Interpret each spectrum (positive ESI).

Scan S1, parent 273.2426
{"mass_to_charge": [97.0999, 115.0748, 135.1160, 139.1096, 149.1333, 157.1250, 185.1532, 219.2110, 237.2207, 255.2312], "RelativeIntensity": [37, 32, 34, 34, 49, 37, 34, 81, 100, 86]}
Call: Tentatively 3-Hydroxyhexadecanoic acid, CCCCCCCCCCCCCC(O)CC(=O)O or a related isomer (C16H32O3, [M+H]+). A better scan would help confirm this. Estimated probability 0.54. Elutes at 7.2 min.
Assigned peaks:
  255.2312: C16H31O2+ (H2O lost)
  237.2207: C16H29O+ (2 H2O lost)
  219.2110: C16H27+ (3 H2O lost)
  185.1532: C11H21O2+ (C5H12O lost)
  149.1333: C11H17+
  135.1160: C10H15+
  115.0748: C6H11O2+
Structure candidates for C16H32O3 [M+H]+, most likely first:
  19% 3-Hydroxyhexadecanoic acid, CCCCCCCCCCCCCC(O)CC(=O)O
  6% 16-hydroxypalmitic acid, O=C(O)CCCCCCCCCCCCCCCO
  75% other

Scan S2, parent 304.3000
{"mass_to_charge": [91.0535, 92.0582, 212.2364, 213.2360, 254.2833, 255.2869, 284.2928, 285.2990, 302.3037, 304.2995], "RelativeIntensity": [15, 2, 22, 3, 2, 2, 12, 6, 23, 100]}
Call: [M]+ of C21H38N: Benzododecinium, CCCCCCCCCCCC[N+](C)(C)Cc1ccccc1, or an isomer much like it. Elutes at 7.2 min.

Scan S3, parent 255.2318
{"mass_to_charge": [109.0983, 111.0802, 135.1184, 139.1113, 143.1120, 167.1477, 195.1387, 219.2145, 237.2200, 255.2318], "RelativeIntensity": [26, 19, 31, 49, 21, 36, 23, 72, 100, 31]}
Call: Ion formula C16H31O2+; adduct and structure open. Elutes at 7.3 min.

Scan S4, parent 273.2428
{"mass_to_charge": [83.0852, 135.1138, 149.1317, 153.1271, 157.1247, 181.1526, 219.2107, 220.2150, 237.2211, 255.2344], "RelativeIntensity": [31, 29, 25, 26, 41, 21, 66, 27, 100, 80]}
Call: Ion formula C16H33O3+; adduct and structure open. Elutes at 7.3 min.

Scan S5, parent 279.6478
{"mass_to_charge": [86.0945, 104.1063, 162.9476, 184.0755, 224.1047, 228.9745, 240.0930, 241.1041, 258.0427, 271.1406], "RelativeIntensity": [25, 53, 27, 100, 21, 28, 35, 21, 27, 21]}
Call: Not annotated. Elutes at 7.3 min.

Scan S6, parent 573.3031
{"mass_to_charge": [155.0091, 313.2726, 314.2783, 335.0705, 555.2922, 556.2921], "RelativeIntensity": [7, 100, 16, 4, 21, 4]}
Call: Likely the lipid LPI 16:0 (C25H49O12P, [M+H]+). Estimated probability 0.87. Elutes at 7.3 min.
Assigned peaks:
  555.2922: C25H48O11P+ (H2O lost)
  313.2726: C19H37O3+

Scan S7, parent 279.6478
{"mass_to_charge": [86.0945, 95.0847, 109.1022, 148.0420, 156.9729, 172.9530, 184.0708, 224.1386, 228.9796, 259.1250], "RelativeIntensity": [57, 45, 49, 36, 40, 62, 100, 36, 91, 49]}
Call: No annotation. Elutes at 7.3 min.

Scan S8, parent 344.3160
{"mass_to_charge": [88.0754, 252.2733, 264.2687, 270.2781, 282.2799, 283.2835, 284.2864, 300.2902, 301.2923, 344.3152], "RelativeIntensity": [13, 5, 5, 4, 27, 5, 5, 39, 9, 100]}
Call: Ion C20H42NO3+, likely [M+H]+ of C20H41NO3; structure open. Estimated probability 0.71. Elutes at 7.3 min.
Assigned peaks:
  344.3152: precursor
  300.2902: C18H38NO2+ (C2H4O lost)
  282.2799: C18H36NO+ (C2H6O2 lost)
  270.2781: C17H36NO+ (C3H6O2 lost)
  264.2687: C18H34N+ (C2H8O3 lost)
  88.0754: C4H10NO+
Structure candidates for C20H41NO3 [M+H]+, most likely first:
  10% 4-(hydroxymethyl)-2-methyl-6-tetradecyl-1,3-oxazinan-5-ol, CCCCCCCCCCCCCCC1OC(C)NC(CO)C1O
  90% other

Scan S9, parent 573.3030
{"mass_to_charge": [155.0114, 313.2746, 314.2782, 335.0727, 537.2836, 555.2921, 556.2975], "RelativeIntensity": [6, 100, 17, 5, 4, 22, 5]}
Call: Likely the lipid LPI 16:0 (C25H49O12P, [M+H]+). Estimated probability 0.88. Elutes at 7.3 min.
Assigned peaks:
  555.2921: C25H48O11P+ (H2O lost)
  537.2836: C25H46O10P+ (2 H2O lost)
  335.0727: C9H20O11P+
  313.2746: C19H37O3+

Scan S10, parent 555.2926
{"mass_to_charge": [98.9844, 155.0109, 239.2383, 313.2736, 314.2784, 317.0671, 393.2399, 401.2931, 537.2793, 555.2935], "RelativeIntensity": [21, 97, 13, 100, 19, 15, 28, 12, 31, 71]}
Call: A weak lead: LPI 16:0, C25H49O12P, [M+H-H2O]+. Estimated probability 0.51. Elutes at 7.3 min.
Assigned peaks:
  555.2935: precursor
  537.2793: C25H46O10P+ (H2O lost)
  393.2399: C19H38O6P+
  313.2736: C19H37O3+
  155.0109: C3H8O5P+
  98.9844: H4O4P+

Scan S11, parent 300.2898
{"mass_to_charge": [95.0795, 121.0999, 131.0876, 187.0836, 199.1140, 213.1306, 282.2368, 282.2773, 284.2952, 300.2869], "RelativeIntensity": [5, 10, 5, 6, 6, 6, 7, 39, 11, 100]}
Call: Not annotated. Elutes at 7.3 min.

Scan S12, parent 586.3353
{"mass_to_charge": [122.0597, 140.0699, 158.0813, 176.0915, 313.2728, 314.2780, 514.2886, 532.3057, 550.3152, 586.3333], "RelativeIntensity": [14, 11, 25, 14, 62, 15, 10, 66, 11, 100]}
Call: Ion C26H53NO11P+, likely [M+H]+ of C26H52NO11P; structure open. Likely class: Glycerophospholipids. Estimated probability 0.77. Elutes at 7.3 min.
Assigned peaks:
  586.3333: precursor
  550.3152: C26H49NO9P+ (2 H2O lost)
  313.2728: C19H37O3+
  176.0915: C7H14NO4+
  158.0813: C7H12NO3+
  140.0699: C7H10NO2+
  122.0597: C7H8NO+

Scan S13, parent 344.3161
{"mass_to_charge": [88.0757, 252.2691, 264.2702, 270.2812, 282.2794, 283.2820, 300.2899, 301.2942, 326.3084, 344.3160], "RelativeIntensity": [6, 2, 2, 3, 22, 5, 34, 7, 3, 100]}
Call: Ion formula C20H42NO3+; adduct and structure open. A better scan would help confirm this. Estimated probability 0.97. Elutes at 7.3 min.
Assigned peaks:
  344.3160: precursor
  300.2899: C18H38NO2+ (C2H4O lost)
  282.2794: C18H36NO+ (C2H6O2 lost)
  252.2691: C17H34N+ (C3H8O3 lost)
  88.0757: C4H10NO+

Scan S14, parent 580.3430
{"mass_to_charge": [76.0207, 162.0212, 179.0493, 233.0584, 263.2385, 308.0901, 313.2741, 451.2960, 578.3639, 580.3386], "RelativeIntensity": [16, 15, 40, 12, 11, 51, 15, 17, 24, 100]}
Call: Tentatively CC(C)=CCCC(C)=CCCC(C)=CCCC(C)=CCSCC(NC(=O)CCC(N)C(=O)O)C(=O)NCC(=O)O or a related isomer (C30H49N3O6S, [M+H]+). A better scan would help confirm this. Estimated probability 0.63. Elutes at 7.3 min.
Assigned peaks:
  580.3386: precursor
  451.2960: C28H39N2O3+
  313.2741: C19H37O3+
  179.0493: C13H7O+
  76.0207: C2H6NS+
Structure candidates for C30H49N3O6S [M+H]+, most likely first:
  63% CC(C)=CCCC(C)=CCCC(C)=CCCC(C)=CCSCC(NC(=O)CCC(N)C(=O)O)C(=O)NCC(=O)O
  37% other

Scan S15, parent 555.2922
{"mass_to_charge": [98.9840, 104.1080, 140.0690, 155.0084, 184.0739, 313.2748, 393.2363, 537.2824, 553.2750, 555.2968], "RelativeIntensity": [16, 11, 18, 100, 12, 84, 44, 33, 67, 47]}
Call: Ion formula probably C30H44NaO8+. Elutes at 7.4 min.

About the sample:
Source: Mus musculus
MS platform: maXis
Study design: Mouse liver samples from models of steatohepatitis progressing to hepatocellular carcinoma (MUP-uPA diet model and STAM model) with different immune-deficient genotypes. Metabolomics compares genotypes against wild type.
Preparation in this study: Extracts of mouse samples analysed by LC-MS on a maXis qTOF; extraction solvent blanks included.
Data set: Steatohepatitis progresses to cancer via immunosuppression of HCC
